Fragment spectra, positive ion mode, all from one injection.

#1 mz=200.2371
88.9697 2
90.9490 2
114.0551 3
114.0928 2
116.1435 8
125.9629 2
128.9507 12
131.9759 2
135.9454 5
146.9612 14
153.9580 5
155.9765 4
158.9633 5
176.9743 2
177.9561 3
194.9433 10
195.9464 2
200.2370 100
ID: Composition C13H30N+; not identified further. A better scan would help confirm this. RT 11.9 min.

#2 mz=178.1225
88.0228 5
91.0546 11 C7H7+
102.9494 2
119.0492 44 C8H7O+
120.0526 5
132.1035 3
132.9603 2
132.9706 2
137.9649 1
155.9745 13
156.9774 2
172.9544 3
174.9850 11
178.1250 100 precursor
ID: Ion formula probably C11H16NO+. RT 11.9 min.

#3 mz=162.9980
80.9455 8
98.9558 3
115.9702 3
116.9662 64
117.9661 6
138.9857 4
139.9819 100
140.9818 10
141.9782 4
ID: Reads as inorganic or metal-containing ion. RT 12.0 min.

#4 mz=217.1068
83.0495 14 C5H7O+
89.0601 11 C4H9O2+
95.0493 3
101.0600 15 C5H9O2+
111.0442 51 C6H7O2+
112.0475 3
127.0752 5 C7H11O2+
129.0545 31 C6H9O3+
141.0005 4
155.0700 100 C8H11O3+
156.0733 12
173.0806 95 C8H13O4+
174.0841 8
194.9432 35
195.9428 4
199.0962 9 C10H15O4+
212.9544 5
217.1064 88 precursor
ID: Ion formula probably C10H17O5+. RT 12.0 min.

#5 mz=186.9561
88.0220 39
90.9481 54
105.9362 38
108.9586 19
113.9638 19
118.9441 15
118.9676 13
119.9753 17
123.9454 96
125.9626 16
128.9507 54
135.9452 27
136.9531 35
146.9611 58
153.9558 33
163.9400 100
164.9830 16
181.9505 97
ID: Reads as inorganic or metal-containing ion. RT 12.0 min.

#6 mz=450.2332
83.0501 3
101.0607 2
111.0445 10 C6H7O2+
127.0764 4 C7H11O2+
129.0556 3
155.0700 100 C8H11O3+
156.0740 10
173.0832 22 C8H13O4+
199.0996 3
217.1071 16 C10H17O5+
389.1803 11 C18H29O9+
433.2064 76 C20H33O10+
434.2096 20
ID: [M+NH4]+ of C20H32O10, probably 1,4,7,14,17,20-hexaoxacyclohexacosane-8,13,21,26-tetrone, O=C1CCCCC(=O)OCCOCCOC(=O)CCCCC(=O)OCCOCCO1. Likely class: Carboxylic acids and derivatives. RT 12.0 min.
Ranked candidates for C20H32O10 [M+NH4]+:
  0.74 1,4,7,14,17,20-hexaoxacyclohexacosane-8,13,21,26-tetrone, O=C1CCCCC(=O)OCCOCCOC(=O)CCCCC(=O)OCCOCCO1
  0.26 not listed

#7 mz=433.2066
83.0496 6 C5H7O+
111.0442 14 C6H7O2+
113.0601 2
127.0752 5 C7H11O2+
129.0546 6 C6H9O3+
155.0700 100 C8H11O3+
156.0733 10
173.0806 22 C8H13O4+
174.0840 2
217.1067 17 C10H17O5+
261.1329 3
345.1548 2
389.1794 9 C18H29O9+
390.1844 2
433.2061 43 precursor
ID: [M+H]+ of C20H32O10; best candidate, uncertain: 1,4,7,14,17,20-hexaoxacyclohexacosane-8,13,21,26-tetrone, O=C1CCCCC(=O)OCCOCCOC(=O)CCCCC(=O)OCCOCCO1. Likely class: Carboxylic acids and derivatives. RT 12.0 min.
Ranked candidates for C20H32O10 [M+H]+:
  0.67 1,4,7,14,17,20-hexaoxacyclohexacosane-8,13,21,26-tetrone, O=C1CCCCC(=O)OCCOCCOC(=O)CCCCC(=O)OCCOCCO1
  0.33 not listed

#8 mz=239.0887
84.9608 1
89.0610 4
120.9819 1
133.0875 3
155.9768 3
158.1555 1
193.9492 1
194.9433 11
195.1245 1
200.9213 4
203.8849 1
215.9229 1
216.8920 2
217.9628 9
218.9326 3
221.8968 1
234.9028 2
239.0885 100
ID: Ion formula probably C10H16NaO5+. Another ion of the same compound would help confirm this. RT 12.0 min.

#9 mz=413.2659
79.9372 3
189.0180 7
228.9729 4
301.1448 21 C16H22NaO4+
413.2652 100 precursor
ID: Tentatively Dioctyl Phthalate, CCCCCCCCOC(=O)c1ccccc1C(=O)OCCCCCCCC or a related isomer (C24H38O4, [M+Na]+). Likely class: Benzene and substituted derivatives. RT 12.0 min.
Ranked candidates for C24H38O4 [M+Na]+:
  0.48 Dioctyl Phthalate, CCCCCCCCOC(=O)c1ccccc1C(=O)OCCCCCCCC
  0.06 Diisooctyl phthalate, CC(C)CCCCCOC(=O)c1ccccc1C(=O)OCCCCCC(C)C
  0.46 not listed

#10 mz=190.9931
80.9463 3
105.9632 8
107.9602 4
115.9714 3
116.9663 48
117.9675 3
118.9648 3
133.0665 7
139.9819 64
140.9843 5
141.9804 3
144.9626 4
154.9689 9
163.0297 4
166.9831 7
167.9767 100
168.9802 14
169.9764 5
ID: Reads as inorganic or metal-containing ion. RT 12.0 min.

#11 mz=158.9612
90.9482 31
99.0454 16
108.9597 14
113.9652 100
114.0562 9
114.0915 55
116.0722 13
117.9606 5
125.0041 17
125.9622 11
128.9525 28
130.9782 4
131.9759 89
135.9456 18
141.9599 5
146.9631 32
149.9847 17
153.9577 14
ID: Reads as inorganic or metal-containing ion. RT 12.0 min.

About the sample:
Mass spectrometer: Q Exactive
Preparation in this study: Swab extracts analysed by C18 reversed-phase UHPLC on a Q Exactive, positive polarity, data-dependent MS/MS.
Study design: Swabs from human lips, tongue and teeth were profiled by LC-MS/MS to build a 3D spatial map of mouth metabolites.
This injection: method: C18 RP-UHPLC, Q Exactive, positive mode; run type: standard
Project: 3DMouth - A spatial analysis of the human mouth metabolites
